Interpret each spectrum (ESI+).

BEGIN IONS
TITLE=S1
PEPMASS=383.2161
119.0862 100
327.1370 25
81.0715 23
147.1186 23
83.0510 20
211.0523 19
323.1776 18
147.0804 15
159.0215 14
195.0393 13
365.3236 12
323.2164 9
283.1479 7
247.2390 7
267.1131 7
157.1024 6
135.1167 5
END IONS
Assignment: Small ions: 157.1024 C12H13+, 135.1167 C10H15+, 119.0862 C9H11+. Observed at 2.4 min.

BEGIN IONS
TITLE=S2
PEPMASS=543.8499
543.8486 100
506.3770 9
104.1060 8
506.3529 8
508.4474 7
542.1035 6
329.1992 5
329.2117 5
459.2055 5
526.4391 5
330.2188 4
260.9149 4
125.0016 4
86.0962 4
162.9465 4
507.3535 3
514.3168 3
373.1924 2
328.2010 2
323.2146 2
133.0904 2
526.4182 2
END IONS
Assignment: Small ions: 104.1060 C5H14NO+, 86.0962 C5H12N+. Possible markers: 104.1060 (choline), 86.0962 (leucine or isoleucine immonium). Observed at 2.5 min.

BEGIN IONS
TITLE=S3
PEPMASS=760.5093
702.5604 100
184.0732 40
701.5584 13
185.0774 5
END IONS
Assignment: Tentative composition C40H75NO10P+. Observed at 5.4 min.

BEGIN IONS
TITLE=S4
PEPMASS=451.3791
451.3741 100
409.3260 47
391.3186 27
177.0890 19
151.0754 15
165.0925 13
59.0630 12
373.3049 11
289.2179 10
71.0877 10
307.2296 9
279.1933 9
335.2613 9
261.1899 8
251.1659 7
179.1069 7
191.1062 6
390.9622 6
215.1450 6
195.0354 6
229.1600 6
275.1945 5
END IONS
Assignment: Small ions: 165.0925 C10H13O2+. Observed at 5.6 min.

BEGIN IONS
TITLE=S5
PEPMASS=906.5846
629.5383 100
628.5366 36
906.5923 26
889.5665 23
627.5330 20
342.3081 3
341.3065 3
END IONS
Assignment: Tentative composition C47H87NO13P+. The selected precursor is its M+2 isotope peak. Confidence 0.79. Observed at 5.9 min.

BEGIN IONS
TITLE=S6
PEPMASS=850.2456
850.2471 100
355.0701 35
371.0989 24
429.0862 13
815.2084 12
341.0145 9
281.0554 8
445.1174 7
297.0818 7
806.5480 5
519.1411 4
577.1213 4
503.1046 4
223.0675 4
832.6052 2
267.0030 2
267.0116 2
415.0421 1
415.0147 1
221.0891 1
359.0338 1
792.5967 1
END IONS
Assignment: Likely siloxane background ion. Confidence 0.95. Observed at 6.3 min.

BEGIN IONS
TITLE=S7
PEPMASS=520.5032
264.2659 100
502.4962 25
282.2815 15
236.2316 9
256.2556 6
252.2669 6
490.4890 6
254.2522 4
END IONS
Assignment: Tentative composition C34H66NO2+. This ion alone may not settle the call. Observed at 6.9 min.

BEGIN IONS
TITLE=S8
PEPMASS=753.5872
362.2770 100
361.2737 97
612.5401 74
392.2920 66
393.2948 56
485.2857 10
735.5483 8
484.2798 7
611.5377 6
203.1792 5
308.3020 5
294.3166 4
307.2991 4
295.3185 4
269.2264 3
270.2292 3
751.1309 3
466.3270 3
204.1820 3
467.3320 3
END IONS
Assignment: Ranked ion formulas (unconfirmed): C43H82N2O6P+ 0.22. Observed at 7.4 min.

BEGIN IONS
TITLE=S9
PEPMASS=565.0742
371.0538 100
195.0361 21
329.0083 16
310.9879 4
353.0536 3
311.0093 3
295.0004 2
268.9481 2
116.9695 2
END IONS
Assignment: Ranked ion formulas (unconfirmed): C24H22O14P+ 0.11. Observed at 7.6 min.

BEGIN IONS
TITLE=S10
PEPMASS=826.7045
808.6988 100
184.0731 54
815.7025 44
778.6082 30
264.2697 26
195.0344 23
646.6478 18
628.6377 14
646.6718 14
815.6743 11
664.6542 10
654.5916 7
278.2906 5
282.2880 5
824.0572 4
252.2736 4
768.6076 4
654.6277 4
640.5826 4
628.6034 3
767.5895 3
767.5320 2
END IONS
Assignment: Precursor loses H2O to 808.6988, C6H10O5 to 664.6542, C6H12O6 to 646.6478. Observed at 8.6 min.

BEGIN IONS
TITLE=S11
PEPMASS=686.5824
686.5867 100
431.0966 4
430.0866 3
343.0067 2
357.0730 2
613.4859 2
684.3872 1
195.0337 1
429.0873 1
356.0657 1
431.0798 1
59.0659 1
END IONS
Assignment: Tentative composition C42H81KNO3+. This ion alone may not settle the call. Observed at 8.7 min.

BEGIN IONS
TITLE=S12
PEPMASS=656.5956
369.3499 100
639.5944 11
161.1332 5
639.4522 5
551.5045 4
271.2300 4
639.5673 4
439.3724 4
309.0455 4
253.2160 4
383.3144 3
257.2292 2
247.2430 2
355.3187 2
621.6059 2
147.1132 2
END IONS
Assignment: C43H78NO3+; most likely C43H74O3 as [M+NH4]+. No structure assigned. Confidence 0.74. Observed at 9.6 min.
Peak assignments: 161.1332 C12H17+; 369.3499 C27H45+; 639.5944 C43H77NO2+•

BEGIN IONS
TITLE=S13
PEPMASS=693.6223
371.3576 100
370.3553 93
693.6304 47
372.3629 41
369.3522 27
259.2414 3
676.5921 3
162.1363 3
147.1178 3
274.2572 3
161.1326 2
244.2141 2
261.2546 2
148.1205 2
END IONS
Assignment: Ranked ion formulas (unconfirmed): C41H81N4O4+ 0.17. Observed at 10.6 min.

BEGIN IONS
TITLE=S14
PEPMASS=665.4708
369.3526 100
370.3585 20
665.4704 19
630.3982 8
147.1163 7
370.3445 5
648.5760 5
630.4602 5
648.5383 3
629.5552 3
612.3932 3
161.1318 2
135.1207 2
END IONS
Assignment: Ranked ion formulas (unconfirmed): C37H65N2O8+ 0.09. Observed at 10.8 min.

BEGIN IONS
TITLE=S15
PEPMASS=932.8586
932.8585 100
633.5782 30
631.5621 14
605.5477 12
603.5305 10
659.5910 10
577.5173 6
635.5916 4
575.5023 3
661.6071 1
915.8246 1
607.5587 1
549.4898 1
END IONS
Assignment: Composition C59H114NO6+; not identified further. This scan alone may not settle the call. Observed at 11.1 min.

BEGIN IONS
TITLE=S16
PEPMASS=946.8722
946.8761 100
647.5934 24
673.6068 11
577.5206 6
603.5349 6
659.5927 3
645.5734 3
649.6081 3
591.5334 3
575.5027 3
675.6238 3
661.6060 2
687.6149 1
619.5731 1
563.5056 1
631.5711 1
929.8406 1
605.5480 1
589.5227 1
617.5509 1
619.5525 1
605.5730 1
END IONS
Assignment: Composition C60H116NO6+; not identified further. Observed at 11.2 min.

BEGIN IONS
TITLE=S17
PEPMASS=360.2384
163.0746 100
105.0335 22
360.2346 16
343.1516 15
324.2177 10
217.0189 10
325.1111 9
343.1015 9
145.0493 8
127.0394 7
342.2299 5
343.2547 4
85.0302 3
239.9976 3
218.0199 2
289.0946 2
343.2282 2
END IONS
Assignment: Ranked ion formulas (unconfirmed): C18H34NO6+ 0.62. If right, neutral C18H33NO6, [M+H]+. If C18H34NO6+: peaks explained: 342.2299 C18H32NO5+, 324.2177 C18H30NO4+, 163.0746 C10H11O2+, 145.0493 C6H9O4+, 127.0394 C6H7O3+, 105.0335 C7H5O+. Observed at 12.6 min.

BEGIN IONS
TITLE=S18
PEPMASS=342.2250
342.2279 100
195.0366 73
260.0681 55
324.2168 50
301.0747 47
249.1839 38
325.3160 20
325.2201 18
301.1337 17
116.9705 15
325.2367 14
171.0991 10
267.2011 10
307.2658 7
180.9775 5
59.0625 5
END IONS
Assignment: Tentative composition C18H32NO5+. The call may need more than this one scan. Observed at 13.1 min.

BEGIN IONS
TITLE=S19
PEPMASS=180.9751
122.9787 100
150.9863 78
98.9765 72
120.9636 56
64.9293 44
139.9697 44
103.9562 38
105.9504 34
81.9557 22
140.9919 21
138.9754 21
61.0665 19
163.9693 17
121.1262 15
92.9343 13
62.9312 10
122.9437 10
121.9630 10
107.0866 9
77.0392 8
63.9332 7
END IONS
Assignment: Likely inorganic or metal-containing ion. Confidence 0.80. Observed at 14.6 min.

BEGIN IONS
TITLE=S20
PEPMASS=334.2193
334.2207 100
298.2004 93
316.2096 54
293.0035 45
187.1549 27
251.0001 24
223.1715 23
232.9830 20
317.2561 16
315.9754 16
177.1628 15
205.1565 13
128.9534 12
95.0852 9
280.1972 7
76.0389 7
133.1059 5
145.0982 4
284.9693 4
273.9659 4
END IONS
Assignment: Precursor loses H2O to 316.2096, 2 H2O to 298.2004. Small ions: 95.0852 C7H11+, 76.0389 C2H6NO2+. Observed at 15.8 min.

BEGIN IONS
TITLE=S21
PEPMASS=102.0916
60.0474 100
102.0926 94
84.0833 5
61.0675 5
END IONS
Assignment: Tentative composition C5H12NO+. Observed at 16.7 min.

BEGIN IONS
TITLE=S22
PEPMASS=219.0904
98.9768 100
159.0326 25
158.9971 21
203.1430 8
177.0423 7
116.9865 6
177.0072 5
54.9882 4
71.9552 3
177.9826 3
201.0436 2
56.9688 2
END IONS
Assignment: Likely metal adduct ion. Confidence 0.71. Observed at 17.0 min.

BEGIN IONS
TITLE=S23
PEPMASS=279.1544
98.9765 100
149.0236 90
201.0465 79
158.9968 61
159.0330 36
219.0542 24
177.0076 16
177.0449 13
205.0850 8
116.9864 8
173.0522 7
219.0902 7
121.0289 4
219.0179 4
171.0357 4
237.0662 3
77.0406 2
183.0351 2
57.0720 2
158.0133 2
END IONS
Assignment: Probably not a sample metabolite as such: calcium adduct ion, CaC10H27N2O4+. Confidence 0.73. Observed at 17.4 min.

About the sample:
Organism or sample type: Homo sapiens
Material: serum
Time: 3 months
Treatment: aromatase inhibitor therapy
Method: positive mode
Clinical group: stopped therapy within 6 months due to arthralgia
Project: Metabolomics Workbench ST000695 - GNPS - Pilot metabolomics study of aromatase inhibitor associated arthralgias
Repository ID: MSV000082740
